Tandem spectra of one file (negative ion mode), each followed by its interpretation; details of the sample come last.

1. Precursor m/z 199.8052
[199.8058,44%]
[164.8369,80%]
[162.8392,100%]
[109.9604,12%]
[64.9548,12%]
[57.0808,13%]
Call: Reads as inorganic or metal-containing ion. This scan alone may not settle the call. Observed at 475 s. CE 77.

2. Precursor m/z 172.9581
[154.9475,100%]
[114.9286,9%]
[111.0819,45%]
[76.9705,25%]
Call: Reads as inorganic or metal-containing ion. The spectrum may be mixed. Observed at 471 s. CE 77.

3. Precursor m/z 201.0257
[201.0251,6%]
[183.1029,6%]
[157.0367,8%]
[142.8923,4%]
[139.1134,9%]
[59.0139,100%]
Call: Unknown. Observed at 475 s. CE 77.

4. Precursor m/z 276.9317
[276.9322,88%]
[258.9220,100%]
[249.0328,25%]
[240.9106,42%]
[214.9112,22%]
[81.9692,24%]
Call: Reads as inorganic or metal-containing ion. Observed at 469 s. CE 77.

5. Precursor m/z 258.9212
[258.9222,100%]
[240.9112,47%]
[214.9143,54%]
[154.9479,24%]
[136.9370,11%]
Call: Reads as inorganic or metal-containing ion. Observed at 470 s. CE 77.

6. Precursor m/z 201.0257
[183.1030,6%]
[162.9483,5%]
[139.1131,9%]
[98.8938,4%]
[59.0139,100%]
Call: Not annotated. Observed at 471 s. CE 77.

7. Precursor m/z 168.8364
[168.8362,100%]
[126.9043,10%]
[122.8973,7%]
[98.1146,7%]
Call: Reads as inorganic or metal-containing ion. This scan alone may not settle the call. Observed at 472 s. CE 77.

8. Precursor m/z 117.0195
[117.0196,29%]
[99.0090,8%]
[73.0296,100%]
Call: Tentatively Succinic acid, O=C(O)CCC(=O)O or a related isomer (C4H6O4, [M-H]-). Observed at 470 s. CE 77.
Structure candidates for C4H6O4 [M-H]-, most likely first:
- 47% Succinic acid, O=C(O)CCC(=O)O
- 53% not listed
Peak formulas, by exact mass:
- 117.0196: C4H5O4- (precursor)
- 99.0090: C4H3O3- loss of H2O
- 73.0296: C3H5O2- loss of CO2

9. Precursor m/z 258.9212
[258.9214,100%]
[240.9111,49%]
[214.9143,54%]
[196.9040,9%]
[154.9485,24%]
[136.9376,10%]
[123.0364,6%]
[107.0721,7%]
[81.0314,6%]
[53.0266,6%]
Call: Reads as inorganic or metal-containing ion. Observed at 474 s. CE 77.

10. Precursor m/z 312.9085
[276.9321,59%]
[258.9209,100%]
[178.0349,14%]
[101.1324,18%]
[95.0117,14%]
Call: Reads as inorganic or metal-containing ion. This scan alone may not settle the call. Observed at 474 s. CE 77.

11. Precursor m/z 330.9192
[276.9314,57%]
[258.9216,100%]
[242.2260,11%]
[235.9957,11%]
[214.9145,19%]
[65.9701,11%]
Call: Reads as inorganic or metal-containing ion. Observed at 473 s. CE 77.

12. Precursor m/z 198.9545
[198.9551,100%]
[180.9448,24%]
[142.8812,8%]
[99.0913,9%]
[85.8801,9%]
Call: Reads as inorganic or metal-containing ion. Observed at 472 s. CE 77.

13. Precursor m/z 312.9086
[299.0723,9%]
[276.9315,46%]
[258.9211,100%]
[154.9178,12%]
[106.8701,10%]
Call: Reads as inorganic or metal-containing ion. Observed at 469 s. CE 77.

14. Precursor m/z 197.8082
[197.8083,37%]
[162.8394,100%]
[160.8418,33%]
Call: Reads as inorganic or metal-containing ion. This scan alone may not settle the call. Observed at 471 s. CE 77.

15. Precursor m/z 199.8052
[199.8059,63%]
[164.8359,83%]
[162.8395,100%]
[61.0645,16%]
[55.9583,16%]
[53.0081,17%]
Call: Reads as inorganic or metal-containing ion. Observed at 471 s. CE 77.

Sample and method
Species: Escherichia coli
Instrument: Thermo Orbitrap Exploris 240
Preparation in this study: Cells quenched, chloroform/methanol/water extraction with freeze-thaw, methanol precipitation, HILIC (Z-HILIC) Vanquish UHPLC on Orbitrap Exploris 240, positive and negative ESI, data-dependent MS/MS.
Sample metadata: strain: clinical isolate; time: 0 h; dose: 4x MIC; material: bacterial cell pellet
Dataset: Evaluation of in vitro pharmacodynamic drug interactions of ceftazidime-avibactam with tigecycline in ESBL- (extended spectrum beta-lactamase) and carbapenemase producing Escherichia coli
